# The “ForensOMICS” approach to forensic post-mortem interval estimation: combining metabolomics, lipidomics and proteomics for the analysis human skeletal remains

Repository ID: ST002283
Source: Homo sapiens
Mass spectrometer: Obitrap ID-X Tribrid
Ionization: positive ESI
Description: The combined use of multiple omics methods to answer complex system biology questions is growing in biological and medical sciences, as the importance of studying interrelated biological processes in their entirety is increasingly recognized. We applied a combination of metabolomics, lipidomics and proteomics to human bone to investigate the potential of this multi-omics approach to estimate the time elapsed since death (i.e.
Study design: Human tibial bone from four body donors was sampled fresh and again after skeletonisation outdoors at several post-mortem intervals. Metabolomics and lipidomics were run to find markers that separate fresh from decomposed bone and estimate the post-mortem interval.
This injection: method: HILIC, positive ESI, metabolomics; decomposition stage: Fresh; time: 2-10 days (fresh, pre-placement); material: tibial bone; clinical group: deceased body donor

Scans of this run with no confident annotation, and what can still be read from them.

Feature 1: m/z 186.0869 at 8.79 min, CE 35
186.087 <1000> <precursor>
121.044 <118>
87.055 <412> <C3H7N2O+ loss of C4H5NO2>
71.085 <152> <C5H11+>
70.065 <291> <C4H8N+>
57.070 <379> <C4H9+>
54.917 <128>
Interpretation: Tentative composition C7H12N3O3+. Estimated probability 0.72.

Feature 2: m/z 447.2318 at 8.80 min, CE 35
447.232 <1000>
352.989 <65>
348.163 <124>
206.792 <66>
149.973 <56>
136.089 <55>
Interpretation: Ion formula C19H32N6NaO5+; adduct and structure open. This ion alone may not settle the call.

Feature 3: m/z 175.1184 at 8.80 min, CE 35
175.118 <298> <precursor>
159.840 <178>
140.863 <159>
130.097 <233> <C5H12N3O+ loss of CH3NO>
116.070 <1000> <C5H10NO2+ loss of CH5N3>
115.086 <176> <C5H11N2O+ loss of CH4N2O>
115.038 <265>
98.059 <286> <C5H8NO+ loss of CH7N3O>
97.043 <171>
87.044 <199> <C4H7O2+ loss of C2H8N4>
85.028 <279> <C4H5O2+ loss of C2H10N4>
71.049 <247> <C4H7O+>
70.065 <577> <C4H8N+>
61.039 <268>
59.091 <166>
59.049 <164> <C3H7O+>
52.955 <173>
Interpretation: [M+H]+ of C6H14N4O2; best candidate, uncertain: Arginine, NC(N)=NCCCC(N)C(=O)O. Estimated probability 0.54.
Possible structures for C6H14N4O2 [M+H]+ (probability): Arginine, NC(N)=NCCCC(N)C(=O)O 54%; 5-amino-5-(diaminomethylideneamino)pentanoic acid, NC(N)=NC(N)CCCC(=O)O 4%; not listed 42%

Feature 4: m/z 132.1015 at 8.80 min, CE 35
117.019 <88>
94.335 <93>
92.346 <88>
86.096 <1000> <C5H12N+ loss of CH2O2>
78.268 <89>
58.620 <91>
54.358 <98>
51.329 <82>
50.298 <114>
Interpretation: Tentatively Leucine, CC(C)CC(N)C(=O)O or a related isomer (C6H13NO2, [M+H]+). Likely class: Carboxylic acids and derivatives. A better scan would help confirm this. Estimated probability 0.51.
Possible structures for C6H13NO2 [M+H]+ (probability): Leucine, CC(C)CC(N)C(=O)O 51%; Isoleucine, CCC(C)C(N)C(=O)O 8%; not listed 41%

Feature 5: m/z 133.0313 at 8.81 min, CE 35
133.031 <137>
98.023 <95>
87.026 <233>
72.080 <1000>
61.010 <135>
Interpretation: Ion formula C5H9O2S+; adduct and structure open. This ion alone may not settle the call. Much of the strong signal is not assigned to this ion.

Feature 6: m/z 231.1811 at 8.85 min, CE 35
214.154 <381> <C10H20N3O2+ loss of NH3>
206.116 <152>
159.204 <172>
119.057 <130>
109.062 <143>
100.075 <1000> <C5H10NO+>
82.062 <147>
76.948 <126>
72.080 <144> <C4H10N+>
Interpretation: Tentative composition C10H23N4O2+. Estimated probability 0.77.

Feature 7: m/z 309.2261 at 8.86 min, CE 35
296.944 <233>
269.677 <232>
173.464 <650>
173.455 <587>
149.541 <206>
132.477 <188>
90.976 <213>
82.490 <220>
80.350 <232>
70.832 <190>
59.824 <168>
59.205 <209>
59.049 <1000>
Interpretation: [M+H]+ of C15H32O6; best candidate, uncertain: PPG (5), CC(O)COC(C)COC(C)COC(C)COC(C)CO. Much of the strong signal is not assigned to this ion.

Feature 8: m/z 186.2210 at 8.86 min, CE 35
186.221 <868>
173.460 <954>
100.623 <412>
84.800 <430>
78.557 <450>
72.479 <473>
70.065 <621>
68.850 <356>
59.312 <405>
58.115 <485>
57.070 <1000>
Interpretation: Ion formula C12H28N+; adduct and structure open. Much of the strong signal is not assigned to this ion.
